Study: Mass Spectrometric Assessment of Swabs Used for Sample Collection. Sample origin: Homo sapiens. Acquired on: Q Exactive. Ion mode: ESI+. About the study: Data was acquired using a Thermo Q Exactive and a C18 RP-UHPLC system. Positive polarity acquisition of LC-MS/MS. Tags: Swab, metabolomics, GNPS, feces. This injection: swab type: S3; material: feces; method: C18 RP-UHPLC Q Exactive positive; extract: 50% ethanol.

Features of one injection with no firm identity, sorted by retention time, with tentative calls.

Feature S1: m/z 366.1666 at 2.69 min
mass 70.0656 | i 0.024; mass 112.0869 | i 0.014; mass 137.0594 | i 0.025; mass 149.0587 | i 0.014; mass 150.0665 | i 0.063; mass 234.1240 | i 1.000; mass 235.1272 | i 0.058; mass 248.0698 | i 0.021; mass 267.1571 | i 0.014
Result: Losses from the precursor: C5H8O4 to 234.1240. Ranked ion formulas (unconfirmed): C17H24N3O6+ (score 0.11, explains 83%). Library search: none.

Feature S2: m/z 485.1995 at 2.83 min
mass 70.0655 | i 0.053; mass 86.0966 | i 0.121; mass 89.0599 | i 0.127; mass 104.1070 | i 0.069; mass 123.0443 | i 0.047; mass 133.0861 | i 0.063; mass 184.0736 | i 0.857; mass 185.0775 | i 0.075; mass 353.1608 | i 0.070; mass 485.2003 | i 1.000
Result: Small ions: 133.0861 C6H13O3+, 123.0443 C7H7O2+, 104.1070 C5H14NO+, 89.0599 C4H9O2+, 86.0966 C5H12N+, 70.0655 C4H8N+. No confident formula. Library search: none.

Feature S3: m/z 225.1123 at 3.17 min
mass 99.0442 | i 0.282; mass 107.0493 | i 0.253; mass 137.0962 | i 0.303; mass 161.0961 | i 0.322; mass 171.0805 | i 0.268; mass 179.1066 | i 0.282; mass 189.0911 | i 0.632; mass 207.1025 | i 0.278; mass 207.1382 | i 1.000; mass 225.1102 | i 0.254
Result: Likely formula C12H16O4 ([M+H]+, ion C12H17O4+).
Annotated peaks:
- 99.0442 C5H7O2+
- 107.0493 C7H7O+
- 137.0962 C9H13O+ (C3H4O3 lost)
- 161.0961 C11H13O+ (CH2O2 + H2O lost)
- 171.0805 C12H11O+ (3 H2O lost)
- 179.1066 C11H15O2+ (CH2O2 lost)
- 189.0911 C12H13O2+ (2 H2O lost)
- 207.1025 C12H15O3+ (H2O lost)
- 225.1102 C12H17O4+ (precursor)

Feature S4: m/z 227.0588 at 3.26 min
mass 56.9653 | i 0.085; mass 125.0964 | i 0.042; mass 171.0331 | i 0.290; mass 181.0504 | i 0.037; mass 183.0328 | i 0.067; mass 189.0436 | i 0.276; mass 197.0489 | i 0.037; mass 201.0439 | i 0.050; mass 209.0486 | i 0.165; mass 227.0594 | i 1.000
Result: Reads as metal adduct ion.

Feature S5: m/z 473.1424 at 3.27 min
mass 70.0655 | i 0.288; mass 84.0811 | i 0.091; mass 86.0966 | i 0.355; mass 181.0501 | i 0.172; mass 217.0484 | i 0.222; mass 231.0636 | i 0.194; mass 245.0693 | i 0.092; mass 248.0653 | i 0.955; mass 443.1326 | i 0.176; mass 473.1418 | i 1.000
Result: Losses from the precursor: CH2O to 443.1326. Small ions: 86.0966 C5H12N+, 84.0811 C5H10N+, 70.0655 C4H8N+. Possible markers: 86.0966 (leucine or isoleucine immonium), 70.0655 (proline immonium). No confident formula. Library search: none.

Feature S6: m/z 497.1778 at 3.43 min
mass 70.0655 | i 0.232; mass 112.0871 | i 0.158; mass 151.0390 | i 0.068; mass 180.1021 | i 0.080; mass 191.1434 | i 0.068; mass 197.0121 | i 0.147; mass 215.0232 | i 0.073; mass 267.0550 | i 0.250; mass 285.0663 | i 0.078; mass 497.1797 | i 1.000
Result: Small ions: 112.0871 C5H10N3+, 70.0655 C4H8N+. Possible markers: 70.0655 (proline immonium). No confident formula. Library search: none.

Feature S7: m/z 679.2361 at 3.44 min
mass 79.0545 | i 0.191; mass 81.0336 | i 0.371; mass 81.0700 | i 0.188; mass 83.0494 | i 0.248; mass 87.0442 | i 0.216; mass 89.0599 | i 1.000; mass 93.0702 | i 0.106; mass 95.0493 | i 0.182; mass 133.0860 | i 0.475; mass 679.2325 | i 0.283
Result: Small ions: 133.0860 C6H13O3+, 95.0493 C6H7O+, 93.0702 C7H9+, 89.0599 C4H9O2+, 87.0442 C4H7O2+, 83.0494 C5H7O+, 81.0700 C6H9+, 81.0336 C5H5O+, 79.0545 C6H7+. Possible markers: 133.0860 (polyethylene glycol unit), 89.0599 (polyethylene glycol unit). Ranked ion formulas (unconfirmed): C36H39O13+ (score 0.16, explains 91%). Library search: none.

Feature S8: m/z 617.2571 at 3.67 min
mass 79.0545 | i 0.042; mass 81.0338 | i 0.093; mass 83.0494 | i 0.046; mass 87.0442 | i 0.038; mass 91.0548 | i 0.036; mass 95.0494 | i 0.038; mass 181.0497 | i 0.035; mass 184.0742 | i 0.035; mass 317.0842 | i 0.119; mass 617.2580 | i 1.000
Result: Small ions: 95.0494 C6H7O+, 91.0548 C7H7+, 87.0442 C4H7O2+, 83.0494 C5H7O+, 81.0338 C5H5O+, 79.0545 C6H7+. Possible markers: 91.0548 (benzyl or tropylium). No confident formula. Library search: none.

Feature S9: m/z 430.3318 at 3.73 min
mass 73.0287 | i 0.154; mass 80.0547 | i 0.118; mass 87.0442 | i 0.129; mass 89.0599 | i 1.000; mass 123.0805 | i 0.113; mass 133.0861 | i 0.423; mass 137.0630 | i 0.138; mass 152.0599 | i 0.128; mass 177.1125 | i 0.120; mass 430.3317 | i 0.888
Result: Tentative composition C27H44NO3+.
Annotated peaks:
- 73.0287 C3H5O2+
- 87.0442 C4H7O2+
- 123.0805 C8H11O+
- 430.3317 C27H44NO3+ (precursor)

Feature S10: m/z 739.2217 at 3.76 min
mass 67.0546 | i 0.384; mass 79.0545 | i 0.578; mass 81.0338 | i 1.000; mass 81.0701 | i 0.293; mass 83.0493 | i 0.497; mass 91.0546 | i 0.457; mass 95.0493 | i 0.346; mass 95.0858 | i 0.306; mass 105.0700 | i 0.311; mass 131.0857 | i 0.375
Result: Ranked ion formulas (unconfirmed): C37H39O16+ (score 0.69, explains 100%); C35H40NaO16+ (score 0.08, explains 100%). If right, neutral C37H38O16, [M+H]+. If C37H39O16+: fragments: 131.0857 C10H11+, 105.0700 C8H9+, 95.0858 C7H11+, 95.0493 C6H7O+, 91.0546 C7H7+, 83.0493 C5H7O+, 81.0701 C6H9+, 81.0338 C5H5O+, 79.0545 C6H7+, 67.0546 C5H7+. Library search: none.

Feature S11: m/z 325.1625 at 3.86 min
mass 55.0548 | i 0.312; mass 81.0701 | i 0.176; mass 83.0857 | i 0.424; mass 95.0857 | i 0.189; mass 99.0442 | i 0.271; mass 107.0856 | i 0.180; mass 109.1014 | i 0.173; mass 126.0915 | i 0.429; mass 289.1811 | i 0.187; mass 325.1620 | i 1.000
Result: Small ions: 126.0915 C7H12NO+, 109.1014 C8H13+, 107.0856 C8H11+, 99.0442 C5H7O2+, 95.0857 C7H11+, 83.0857 C6H11+, 81.0701 C6H9+, 55.0548 C4H7+. No confident formula. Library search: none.

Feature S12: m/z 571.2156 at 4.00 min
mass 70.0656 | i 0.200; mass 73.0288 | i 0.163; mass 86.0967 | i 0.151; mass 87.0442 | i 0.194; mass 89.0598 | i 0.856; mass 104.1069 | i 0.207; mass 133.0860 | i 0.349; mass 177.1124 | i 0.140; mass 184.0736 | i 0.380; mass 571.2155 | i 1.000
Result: Small ions: 133.0860 C6H13O3+, 104.1069 C5H14NO+, 89.0598 C4H9O2+, 87.0442 C4H7O2+, 86.0967 C5H12N+, 73.0288 C3H5O2+, 70.0656 C4H8N+. Possible markers: 133.0860 (polyethylene glycol unit), 104.1069 (choline), 89.0598 (polyethylene glycol unit). Ranked ion formulas (unconfirmed): C25H35N2O13+ (score 0.12, explains 96%). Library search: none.

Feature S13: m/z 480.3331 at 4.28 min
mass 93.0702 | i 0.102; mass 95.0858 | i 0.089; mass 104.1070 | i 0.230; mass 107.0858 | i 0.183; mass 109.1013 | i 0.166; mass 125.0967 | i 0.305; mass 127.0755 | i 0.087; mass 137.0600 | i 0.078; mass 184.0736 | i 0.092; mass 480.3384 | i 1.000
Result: Ranked ion formulas (unconfirmed): C27H46NO6+ (score 0.86, explains 100%); C24H50NO6S+ (score 0.10, explains 100%). If right, neutral C27H45NO6, [M+H]+. If C27H46NO6+: fragment formulas: 137.0600 C8H9O2+, 127.0755 C7H11O2+, 125.0967 C8H13O+, 109.1013 C8H13+, 107.0858 C8H11+, 104.1070 C5H14NO+, 95.0858 C7H11+, 93.0702 C7H9+. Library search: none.

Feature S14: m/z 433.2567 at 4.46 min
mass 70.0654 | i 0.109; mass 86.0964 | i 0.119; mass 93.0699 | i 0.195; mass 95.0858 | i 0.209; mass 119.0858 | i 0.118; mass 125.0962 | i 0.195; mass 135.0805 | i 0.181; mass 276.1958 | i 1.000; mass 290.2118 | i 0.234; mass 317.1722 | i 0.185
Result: Small ions: 135.0805 C9H11O+, 125.0962 C8H13O+, 119.0858 C9H11+, 95.0858 C7H11+, 93.0699 C7H9+, 86.0964 C5H12N+, 70.0654 C4H8N+. No confident formula. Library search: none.

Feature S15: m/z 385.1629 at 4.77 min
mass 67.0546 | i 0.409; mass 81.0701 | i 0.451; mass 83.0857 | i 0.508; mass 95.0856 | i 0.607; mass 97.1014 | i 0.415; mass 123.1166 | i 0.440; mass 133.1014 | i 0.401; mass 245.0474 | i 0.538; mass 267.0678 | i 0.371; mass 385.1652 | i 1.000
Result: Small ions: 133.1014 C10H13+, 123.1166 C9H15+, 97.1014 C7H13+, 95.0856 C7H11+, 83.0857 C6H11+, 81.0701 C6H9+, 67.0546 C5H7+. No confident formula. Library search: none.
